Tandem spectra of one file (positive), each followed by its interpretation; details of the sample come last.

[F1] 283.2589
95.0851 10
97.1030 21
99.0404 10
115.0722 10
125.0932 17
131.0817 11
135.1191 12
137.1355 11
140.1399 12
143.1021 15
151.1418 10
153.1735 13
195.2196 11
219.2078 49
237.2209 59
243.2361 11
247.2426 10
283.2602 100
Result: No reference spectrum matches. No confident formula. Losses from the precursor: C2H6O to 237.2209. Eluted at 7.0 min.

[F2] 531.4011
85.1015 4 "C6H13+"
97.0993 5
105.0002 32 "C3H5O2S+"
111.1154 16
122.9933 4
123.0116 8 "C3H7O3S+"
167.1848 8
273.1894 32 "C15H29O2S+"
274.1818 4
275.1828 5
277.1404 4
291.1998 26 "C15H31O3S+"
292.2005 6
345.2059 26
346.2114 8
513.3939 4 "C30H57O4S+ loss of H2O"
529.4609 5
531.4071 100 "C30H59O5S+ (precursor)"
Result: Likely CCCCCCCCCCCCOC(=O)CCSCCC(=O)OCCCCCCC(O)CCCCC or a close isomer (C30H58O5S, [M+H]+). Likely class: Carboxylic acids and derivatives. Confidence 0.74. Eluted at 8.9 min.
Possible structures for C30H58O5S [M+H]+ (probability): CCCCCCCCCCCCOC(=O)CCSCCC(=O)OCCCCCCC(O)CCCCC 22%; Didodecyl 3,3'-sulphinylbispropionate, CCCCCCCCCCCCOC(=O)CC[S+]([O-])CCC(=O)OCCCCCCCCCCCC 21%; none of these 57%

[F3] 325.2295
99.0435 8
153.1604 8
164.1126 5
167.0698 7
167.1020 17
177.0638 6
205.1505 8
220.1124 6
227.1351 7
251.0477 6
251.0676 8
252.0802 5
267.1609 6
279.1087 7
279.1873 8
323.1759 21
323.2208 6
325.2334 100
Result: Tentative composition C17H34NaO4+. Another ion of the same compound would help confirm this. Eluted at 5.9 min.

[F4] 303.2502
95.0864 12 "C7H11+"
96.0948 9
97.0903 11
100.0728 8
109.1032 11
133.0950 12
137.1333 20 "C10H17+"
182.1663 9
203.1811 10 "C15H23+"
211.2051 27 "C14H27O+ loss of C3H8O3"
212.2064 9
221.1896 49 "C15H25O+ loss of C2H10O3"
237.2222 7 "C16H29O+ loss of CH6O3"
239.2004 100 "C15H27O2+ loss of C2H8O2"
240.2125 13
246.1475 8
267.2345 22 "C17H31O2+ loss of 2 H2O"
284.2933 7
Result: Tentative composition C17H35O4+. Confidence 0.83. Eluted at 5.9 min.

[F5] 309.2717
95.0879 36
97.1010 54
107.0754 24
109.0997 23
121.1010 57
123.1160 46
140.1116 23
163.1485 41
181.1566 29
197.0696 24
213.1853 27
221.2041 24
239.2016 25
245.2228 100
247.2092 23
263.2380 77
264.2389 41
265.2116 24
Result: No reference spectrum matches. No confident formula. Fragments with one fitting formula: 97.1010 C7H13+. Eluted at 7.2 min.

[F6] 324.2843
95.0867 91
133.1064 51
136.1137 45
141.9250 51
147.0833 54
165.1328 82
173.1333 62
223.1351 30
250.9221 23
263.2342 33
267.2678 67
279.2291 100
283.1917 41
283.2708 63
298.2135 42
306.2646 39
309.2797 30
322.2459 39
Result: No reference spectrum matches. No confident formula. Losses from the precursor: C2H7N to 279.2291. Fragments with one fitting formula: 95.0867 C7H11+. Eluted at 6.5 min.

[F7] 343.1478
105.0330 14 "C7H5O+"
163.0750 100 "C10H11O2+"
164.0788 11
Result: [M+H]+ of C20H22O5; best candidate, uncertain: Di(propylene glycol) dibenzoate, CC(COCC(C)OC(=O)c1ccccc1)OC(=O)c1ccccc1. Likely class: Benzene and substituted derivatives. Confidence 0.61. Eluted at 6.1 min.
Possible structures for C20H22O5 [M+H]+ (probability): Di(propylene glycol) dibenzoate, CC(COCC(C)OC(=O)c1ccccc1)OC(=O)c1ccccc1 61%; 2-(2-benzoyloxypropoxy)propyl benzoate, CC(COC(=O)c1ccccc1)OCC(C)OC(=O)c1ccccc1 11%; 3-(3-benzoyloxypropoxy)propyl benzoate, O=C(OCCCOCCCOC(=O)c1ccccc1)c1ccccc1 10%; 2-(1-benzoyloxypropan-2-yloxy)propyl benzoate, CC(COC(=O)c1ccccc1)OC(C)COC(=O)c1ccccc1 9%; none of these 9%

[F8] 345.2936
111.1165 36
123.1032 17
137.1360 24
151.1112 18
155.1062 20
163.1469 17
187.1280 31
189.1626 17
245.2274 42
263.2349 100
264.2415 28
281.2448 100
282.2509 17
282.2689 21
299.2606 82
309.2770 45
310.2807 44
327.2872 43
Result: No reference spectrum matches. No confident formula. Losses from the precursor: H2O to 327.2872, 2 H2O to 309.2770. Fragments with one fitting formula: 111.1165 C8H15+. Eluted at 6.5 min.

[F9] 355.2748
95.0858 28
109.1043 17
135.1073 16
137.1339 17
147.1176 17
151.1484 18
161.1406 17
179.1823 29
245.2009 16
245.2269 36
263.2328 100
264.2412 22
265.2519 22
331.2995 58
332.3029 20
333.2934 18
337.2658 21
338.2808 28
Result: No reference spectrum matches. No confident formula. Losses from the precursor: H2O to 337.2658. Fragments with one fitting formula: 161.1406 C6H17N4O+, 147.1176 C11H15+, 137.1339 C10H17+. Eluted at 6.9 min.

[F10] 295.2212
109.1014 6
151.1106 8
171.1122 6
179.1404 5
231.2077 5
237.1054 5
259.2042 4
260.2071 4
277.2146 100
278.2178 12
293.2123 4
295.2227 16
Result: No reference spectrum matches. Formula candidates: C13H31N2O5+ (66% of fragment height). Losses from the precursor: H2O to 277.2146. Eluted at 6.1 min.

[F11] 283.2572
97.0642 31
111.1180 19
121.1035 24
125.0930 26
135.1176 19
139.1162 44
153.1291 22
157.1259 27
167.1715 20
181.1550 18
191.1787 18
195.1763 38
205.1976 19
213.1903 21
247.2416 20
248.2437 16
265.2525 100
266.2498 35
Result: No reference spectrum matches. No confident formula. Eluted at 7.6 min.

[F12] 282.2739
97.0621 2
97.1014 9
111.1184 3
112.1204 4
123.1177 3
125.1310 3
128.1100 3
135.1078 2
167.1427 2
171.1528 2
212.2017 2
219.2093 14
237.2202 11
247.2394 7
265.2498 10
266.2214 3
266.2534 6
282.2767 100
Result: Tentative composition C18H36NO+. A better scan would help confirm this. Eluted at 7.2 min.

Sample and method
Source: Mus musculus
Instrument: maXis
Preparation in this study: Mouse samples and SA113 culture extracts (EtOAc/CHCl3 or MeOH) analysed by LC-MS on a maXis qTOF instrument.
Group: G3
Study: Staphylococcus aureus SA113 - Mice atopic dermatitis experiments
Tags: atopic dermatitis, Staphylococcus aureus
